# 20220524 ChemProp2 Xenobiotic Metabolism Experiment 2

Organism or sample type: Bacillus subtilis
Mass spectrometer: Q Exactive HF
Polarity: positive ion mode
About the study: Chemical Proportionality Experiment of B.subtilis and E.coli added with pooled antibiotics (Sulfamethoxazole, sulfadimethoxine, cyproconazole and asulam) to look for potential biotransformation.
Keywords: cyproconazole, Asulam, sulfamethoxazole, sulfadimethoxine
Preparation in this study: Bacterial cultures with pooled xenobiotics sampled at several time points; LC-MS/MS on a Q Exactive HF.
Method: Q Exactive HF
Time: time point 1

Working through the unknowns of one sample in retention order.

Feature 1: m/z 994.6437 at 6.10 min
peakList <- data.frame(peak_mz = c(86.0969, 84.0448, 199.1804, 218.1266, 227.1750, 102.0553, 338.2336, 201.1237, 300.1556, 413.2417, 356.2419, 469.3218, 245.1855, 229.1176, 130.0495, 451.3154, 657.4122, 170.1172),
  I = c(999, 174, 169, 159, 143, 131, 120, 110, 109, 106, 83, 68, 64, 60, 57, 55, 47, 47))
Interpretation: Likely formula C50H87N7O13 ([M+H]+, ion C50H88N7O13+). Likely class: Peptidomimetics. (p = 0.94).
Fragment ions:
84.0448: C4H6NO+
86.0969: C5H12N+
102.0553: C4H8NO2+
130.0495: C5H8NO3+
170.1172: C9H16NO2+
199.1804: C11H23N2O+
201.1237: C9H17N2O3+
227.1750: C12H23N2O2+
229.1176: C10H17N2O4+
245.1855: C12H25N2O3+
300.1556: C13H22N3O5+
469.3218: C32H41N2O+
657.4122: C37H57N2O8+
Chance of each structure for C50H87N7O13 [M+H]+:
CC(C)CCCCCCCCC1CC(=O)NC(CCC(=O)O)C(=O)NC(CC(C)C)C(=O)NC(CC(C)C)C(=O)NC(C)C(=O)NC(CC(=O)O)C(=O)NC(CC(C)C)C(=O)NC(CC(C)C)C(=O)O1 (in silico) 8%
CCCCCCCCCCCC1CC(=O)NC(CCC(=O)O)C(=O)NC(CC(C)C)C(=O)NC(CC(C)C)C(=O)NC(C)C(=O)NC(CC(=O)O)C(=O)NC(CC(C)C)C(=O)NC(CC(C)C)C(=O)O1 (in silico) 3%
other 89%

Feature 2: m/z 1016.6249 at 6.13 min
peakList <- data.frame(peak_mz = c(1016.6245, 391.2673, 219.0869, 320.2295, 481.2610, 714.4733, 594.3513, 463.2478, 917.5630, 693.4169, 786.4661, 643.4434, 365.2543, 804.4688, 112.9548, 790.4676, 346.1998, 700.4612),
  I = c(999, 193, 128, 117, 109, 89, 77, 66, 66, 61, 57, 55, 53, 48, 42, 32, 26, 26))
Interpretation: [M+Na]+ of C50H87N7O13; a weak lead is CC(C)CCCCCCCC1CC(=O)NC(CCC(=O)O)C(=O)NC(CC(C)C)C(=O)NC(CC(C)C)C(=O)NC(C(C)C)C(=O)NC(CC(=O)O)C(=O)NC(CC(C)C)C(=O)NC(C(C)C)C(=O)O1 or something close to it. (p = 0.52).
Fragment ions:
320.2295: C13H30N5O4+
786.4661: C41H64N5O10+
790.4676: C37H65N7NaO10+
917.5630: C47H77N6O12+ (C3H10NNaO lost)
1016.6245: precursor
Chance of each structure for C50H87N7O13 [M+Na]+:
CC(C)CCCCCCCC1CC(=O)NC(CCC(=O)O)C(=O)NC(CC(C)C)C(=O)NC(CC(C)C)C(=O)NC(C(C)C)C(=O)NC(CC(=O)O)C(=O)NC(CC(C)C)C(=O)NC(C(C)C)C(=O)O1 43%
CCC(C)CCCCCCC1CC(=O)NC(CCC(=O)O)C(=O)NC(CC(C)C)C(=O)NC(CC(C)C)C(=O)NC(C(C)C)C(=O)NC(CC(=O)O)C(=O)NC(CC(C)C)C(=O)NC(C(C)C)C(=O)O1 6%
other 51%

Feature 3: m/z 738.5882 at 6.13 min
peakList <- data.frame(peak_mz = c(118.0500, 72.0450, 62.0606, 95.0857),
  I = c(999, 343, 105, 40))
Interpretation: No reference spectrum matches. Formula: undetermined. Fragments with one fitting formula: 118.0500 C4H8NO3+, 62.0606 C2H8NO+.

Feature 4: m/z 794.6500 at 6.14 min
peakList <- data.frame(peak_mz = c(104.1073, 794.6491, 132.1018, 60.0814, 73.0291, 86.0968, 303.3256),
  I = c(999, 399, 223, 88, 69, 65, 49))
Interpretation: Best ion formula, uncertain: C47H88NO8+. (p = 0.67).
Fragment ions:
60.0814: C3H10N+
73.0291: C3H5O2+
86.0968: C5H12N+
104.1073: C5H14NO+
132.1018: C6H14NO2+
794.6491: precursor

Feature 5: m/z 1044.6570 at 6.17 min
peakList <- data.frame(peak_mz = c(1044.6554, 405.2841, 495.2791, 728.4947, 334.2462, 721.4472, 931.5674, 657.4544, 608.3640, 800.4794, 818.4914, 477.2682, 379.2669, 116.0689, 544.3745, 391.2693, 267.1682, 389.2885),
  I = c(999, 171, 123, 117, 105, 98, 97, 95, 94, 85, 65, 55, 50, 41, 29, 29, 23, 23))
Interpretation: [M+Na]+ of C52H91N7O13; a weak lead is [Ile4]Surfactin, CCC(C)C1NC(=O)C(CC(C)C)NC(=O)C(CC(C)C)NC(=O)C(CCC(=O)O)NC(=O)CC(CCCCCCCC(C)C)OC(=O)C(CC(C)C)NC(=O)C(CC(C)C)NC(=O)C(CC(=O)O)NC1=O or something close to it. Likely class: Peptidomimetics. (p = 0.52).
Fragment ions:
267.1682: C12H24N2NaO3+
379.2669: C15H35N6O5+
931.5674: C49H79N4O13+ (C3H12N3Na lost)
1044.6554: precursor

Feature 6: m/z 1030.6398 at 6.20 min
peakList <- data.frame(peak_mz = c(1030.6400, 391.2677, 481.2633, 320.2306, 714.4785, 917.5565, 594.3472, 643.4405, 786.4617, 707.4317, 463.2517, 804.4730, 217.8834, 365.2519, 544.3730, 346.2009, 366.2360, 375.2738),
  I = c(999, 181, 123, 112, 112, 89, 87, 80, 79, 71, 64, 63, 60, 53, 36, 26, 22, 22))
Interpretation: Likely formula C51H89N7O13 ([M+Na]+, ion C51H89N7NaO13+). (p = 0.98).
Fragment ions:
320.2306: C16H31N3NaO2+
917.5565: C45H78N6NaO12+ (C6H11NO lost)
1030.6400: precursor
Chance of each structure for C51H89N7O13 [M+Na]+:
Surfactin A, CC(C)CCCCCCCC1CC(=O)NC(CCC(=O)O)C(=O)NC(CC(C)C)C(=O)NC(CC(C)C)C(=O)NC(C(C)C)C(=O)NC(CC(=O)O)C(=O)NC(CC(C)C)C(=O)NC(CC(C)C)C(=O)O1 25%
CCC(C)CCCCCCC1CC(=O)NC(CCC(=O)O)C(=O)NC(CC(C)C)C(=O)NC(CC(C)C)C(=O)NC(C(C)C)C(=O)NC(CC(=O)O)C(=O)NC(CC(C)C)C(=O)NC(C(C)CC)C(=O)O1 12%
CCC(C)C1NC(=O)C(CC(C)C)NC(=O)C(CC(=O)O)NC(=O)C(C(C)C)NC(=O)C(CC(C)C)NC(=O)C(CC(C)C)NC(=O)C(CCC(=O)O)NC(=O)CC(CCCCCCCC(C)C)OC1=O 11%
CCC(C)CCCCCCC1CC(=O)NC(CCC(=O)O)C(=O)NC(CC(C)C)C(=O)NC(CC(C)C)C(=O)NC(C(C)C)C(=O)NC(CC(=O)O)C(=O)NC(CC(C)C)C(=O)NC(CC(C)C)C(=O)O1 9%
Gageostatin C, CCC(C)CC(C)CCCC=CC(=O)NC(CCC(=O)O)C(=O)NC(CC(C)C)C(=O)NC(CC(C)C)C(=O)NC(C(=O)NC(CC(=O)O)C(=O)NC(CC(C)C)C(=O)NC(CC(C)C)C(=O)O)C(C)C 9%
other 34%

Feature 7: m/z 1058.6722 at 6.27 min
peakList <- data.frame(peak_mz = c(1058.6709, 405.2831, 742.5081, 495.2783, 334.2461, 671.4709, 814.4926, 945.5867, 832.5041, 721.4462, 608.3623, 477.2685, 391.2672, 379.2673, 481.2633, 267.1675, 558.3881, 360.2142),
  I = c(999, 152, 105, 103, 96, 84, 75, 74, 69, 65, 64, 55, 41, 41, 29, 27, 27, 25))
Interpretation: Likely formula C53H93N7O13 ([M+Na]+, ion C53H93N7NaO13+). Likely class: Peptidomimetics. (p = 1.00).
Fragment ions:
267.1675: C12H24N2NaO3+
945.5867: C47H82N6NaO12+ (C6H11NO lost)
1058.6709: precursor
Chance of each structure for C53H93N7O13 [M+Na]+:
Surfactin C, CC(C)CCCCCCCCCC1CC(O)=NC(CCC(=O)O)C(O)=NC(CC(C)C)C(O)=NC(CC(C)C)C(O)=NC(C(C)C)C(O)=NC(CC(=O)O)C(O)=NC(CC(C)C)C(O)=NC(CC(C)C)C(=O)O1 18%
CC(C)CCCCCCCCCCC1OC(=O)C(CC(C)C)NC(=O)C(CC(C)C)NC(=O)C(CC(=O)O)NC(=O)C(C(C)C)NC(=O)C(CC(C)C)NC(=O)C(CC(C)C)NC(=O)C(CCC(=O)O)NC1=O 10%
CCCCCCCCCCCCC1CC(=O)NC(CCC(=O)O)C(=O)NC(CC(C)C)C(=O)NC(CC(C)C)C(=O)NC(C(C)C)C(=O)NC(CC(=O)O)C(=O)NC(CC(C)C)C(=O)NC(CC(C)C)C(=O)O1 4%
CCC(C)CCCCCCCC1CC(=O)NC(CCC(=O)OC)C(=O)NC(CC(C)C)C(=O)NC(CC(C)C)C(=O)NC(C(C)C)C(=O)NC(CC(=O)O)C(=O)NC(CC(C)C)C(=O)NC(CC(C)C)C(=O)O1 3%
other 65%

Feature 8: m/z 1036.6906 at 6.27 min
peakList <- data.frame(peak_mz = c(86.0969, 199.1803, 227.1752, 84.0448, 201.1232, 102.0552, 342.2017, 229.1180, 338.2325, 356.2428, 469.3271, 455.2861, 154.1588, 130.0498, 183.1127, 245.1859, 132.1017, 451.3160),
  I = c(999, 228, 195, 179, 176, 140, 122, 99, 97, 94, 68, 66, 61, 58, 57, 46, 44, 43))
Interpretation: [M+H]+ of C53H93N7O13; a weak lead is Pumilacidin B, CC(C)CCCCCCCCCC1CC(=O)NC(CCC(=O)O)C(=O)NC(CC(C)C)C(=O)NC(CC(C)C)C(=O)NC(CC(C)C)C(=O)NC(CC(=O)O)C(=O)NC(CC(C)C)C(=O)NC(C(C)C)C(=O)O1 or something close to it. Likely class: Peptidomimetics. (p = 0.52).
Fragment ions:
84.0448: C4H6NO+
86.0969: C5H12N+
102.0552: C4H8NO2+
130.0498: C5H8NO3+
132.1017: C6H14NO2+
154.1588: C10H20N+
183.1127: C9H15N2O2+
199.1803: C11H23N2O+
201.1232: C9H17N2O3+
227.1752: C12H23N2O2+
229.1180: C10H17N2O4+
245.1859: C12H25N2O3+
338.2325: C19H32NO4+
356.2428: C19H34NO5+
451.3160: C25H43N2O5+
469.3271: C25H45N2O6+
